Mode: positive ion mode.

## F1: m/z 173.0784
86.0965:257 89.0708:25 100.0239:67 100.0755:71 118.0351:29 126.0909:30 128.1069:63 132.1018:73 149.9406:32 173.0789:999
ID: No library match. Formula: undetermined. tR 8.0 min.

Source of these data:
Mass spectrometer: Q Exactive
Study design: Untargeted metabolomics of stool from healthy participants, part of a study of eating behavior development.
Method: C18 RP-UHPLC, Q Exactive, positive mode
Run type: blank
Data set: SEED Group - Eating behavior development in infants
